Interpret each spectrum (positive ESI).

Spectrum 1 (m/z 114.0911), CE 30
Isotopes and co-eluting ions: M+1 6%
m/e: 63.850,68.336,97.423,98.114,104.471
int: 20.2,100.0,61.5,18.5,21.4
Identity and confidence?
Best ion formula, uncertain: C6H12NO+. A better scan would help confirm this. Much of the strong signal is not assigned to this ion. It comes off at 13.8 min.

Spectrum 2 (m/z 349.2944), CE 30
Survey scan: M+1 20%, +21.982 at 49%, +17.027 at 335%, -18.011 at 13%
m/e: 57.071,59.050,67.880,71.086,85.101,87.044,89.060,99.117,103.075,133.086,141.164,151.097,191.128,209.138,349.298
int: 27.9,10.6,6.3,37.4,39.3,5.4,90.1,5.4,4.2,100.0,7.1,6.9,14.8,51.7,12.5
annotation: C4H9+,C3H7O+,-,C5H11+,C6H13+,C4H7O2+,-,C7H15+,C5H11O2+,-,C10H21+,C6H15O4+,C9H19O4+,C9H21O5+,C19H41O5+ (precursor)
Best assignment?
Ion C19H41O5+, likely [M+H]+ of C19H40O5; structure open. Likely class: Organooxygen compounds. It comes off at 13.8 min.
Candidates for C19H40O5 [M+H]+, with the chance of each: 0.07 CCCCCCCCCCOCC(C)OCCOCCOCCO (in silico); 0.05 CCCCCCCCCCOCCCOCCOCCOCCO (in silico); 0.88 something else

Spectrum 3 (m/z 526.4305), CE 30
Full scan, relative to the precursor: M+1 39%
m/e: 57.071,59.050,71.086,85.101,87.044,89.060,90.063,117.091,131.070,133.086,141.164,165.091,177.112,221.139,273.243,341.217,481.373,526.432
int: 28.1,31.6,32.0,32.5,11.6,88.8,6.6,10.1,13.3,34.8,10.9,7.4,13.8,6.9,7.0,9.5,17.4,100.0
annotation: C4H9+,C3H7O+,C5H11+,C6H13+,C4H7O2+,-,-,C6H13O2+,C6H11O3+,-,C10H21+,C10H13O2+,-,-,C16H33O3+,C15H33O8+,C25H53O8+ (loss of C2H7N),C27H60NO8+ (precursor)
What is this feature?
Best ion formula, uncertain: C27H60NO8+. It comes off at 13.8 min.
Candidates for C27H56O8 [M+NH4]+, with the chance of each: 0.39 CCCCCCCCCCCCCOCCOCCOCCOCCOCCOCCOCCO; 0.61 something else

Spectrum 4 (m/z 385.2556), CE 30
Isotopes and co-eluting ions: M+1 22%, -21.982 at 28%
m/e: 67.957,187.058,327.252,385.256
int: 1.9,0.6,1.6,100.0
annotation: -,C6H12NaO5+,-,C19H38NaO6+ (precursor)
Annotation?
Ion C19H38NaO6+, likely [M+Na]+ of C19H38O6; structure open. It comes off at 13.8 min.
Candidates for C19H38O6 [M+Na]+, with the chance of each: 0.19 2-[2-[2-(2-undecoxyethoxy)ethoxy]ethoxy]acetic acid, CCCCCCCCCCCOCCOCCOCCOCC(=O)O; 0.81 something else

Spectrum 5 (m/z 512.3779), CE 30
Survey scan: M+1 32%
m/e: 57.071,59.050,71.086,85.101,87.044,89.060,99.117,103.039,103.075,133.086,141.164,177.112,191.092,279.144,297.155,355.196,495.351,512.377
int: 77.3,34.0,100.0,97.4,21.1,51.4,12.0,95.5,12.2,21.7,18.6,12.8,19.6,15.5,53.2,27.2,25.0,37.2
annotation: C4H9+,C3H7O+,C5H11+,C6H13+,C4H7O2+,C4H9O2+,C7H15+,C4H7O3+,C5H11O2+,-,C10H21+,C8H17O4+,C8H15O5+,C12H23O7+,C12H25O8+,C15H31O9+,C25H51O9+ (loss of NH3),C25H54NO9+ (precursor)
What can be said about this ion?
Best ion formula, uncertain: C25H54NO9+. It comes off at 13.9 min.

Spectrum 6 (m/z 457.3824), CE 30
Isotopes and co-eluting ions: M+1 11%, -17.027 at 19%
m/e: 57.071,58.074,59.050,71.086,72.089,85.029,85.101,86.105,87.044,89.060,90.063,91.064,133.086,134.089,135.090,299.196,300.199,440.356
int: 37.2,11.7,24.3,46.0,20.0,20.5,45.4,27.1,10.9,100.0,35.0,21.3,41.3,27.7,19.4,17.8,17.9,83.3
annotation: C4H9+,-,C3H7O+,C5H11+,-,C4H5O2+,C6H13+,-,C4H7O2+,C4H9O2+,-,-,-,-,-,-,-,-
What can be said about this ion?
Best ion formula, uncertain: C22H53N2O7+. This ion alone may not settle the call. It comes off at 13.9 min.

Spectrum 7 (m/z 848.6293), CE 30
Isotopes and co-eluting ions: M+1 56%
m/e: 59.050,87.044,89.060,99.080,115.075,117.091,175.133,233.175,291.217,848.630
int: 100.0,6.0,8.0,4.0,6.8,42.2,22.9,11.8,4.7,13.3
annotation: C3H7O+,C4H7O2+,C4H9O2+,C6H11O+,C6H11O2+,C6H13O2+,C9H19O3+,C12H25O4+,C15H31O5+,C42H90NO15+ (precursor)
Identity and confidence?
Likely CC(O)COC(C)COC(C)COC(C)COC(C)COC(C)COC(C)COC(C)COC(C)COC(C)COC(C)COC(C)COC(C)COC(C)CO (C42H86O15, [M+NH4]+). Likely class: Organooxygen compounds. It comes off at 13.9 min.
Candidates for C42H86O15 [M+NH4]+, with the chance of each: 0.76 CC(O)COC(C)COC(C)COC(C)COC(C)COC(C)COC(C)COC(C)COC(C)COC(C)COC(C)COC(C)COC(C)COC(C)CO; 0.24 something else

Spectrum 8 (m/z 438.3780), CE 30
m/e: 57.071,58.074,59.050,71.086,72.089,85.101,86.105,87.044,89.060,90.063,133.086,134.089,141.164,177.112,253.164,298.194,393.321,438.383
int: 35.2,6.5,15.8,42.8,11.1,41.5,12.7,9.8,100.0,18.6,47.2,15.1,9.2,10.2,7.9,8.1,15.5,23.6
annotation: C4H9+,-,C3H7O+,C5H11+,-,C6H13+,-,C4H7O2+,-,-,-,-,C10H21+,-,C11H25O6+,-,C21H45O6+ (loss of C2H7N),C23H52NO6+ (precursor)
What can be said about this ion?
Best ion formula, uncertain: C23H52NO6+. The spectrum may be mixed. It comes off at 13.9 min.
Candidates for C23H48O6 [M+NH4]+, with the chance of each: 0.43 2-[2-[2-[2-(2-tridecoxyethoxy)ethoxy]ethoxy]ethoxy]ethanol, CCCCCCCCCCCCCOCCOCCOCCOCCOCCO; 0.57 something else

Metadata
Instrument: Thermo Scientific Q Exactive Plus
MassIVE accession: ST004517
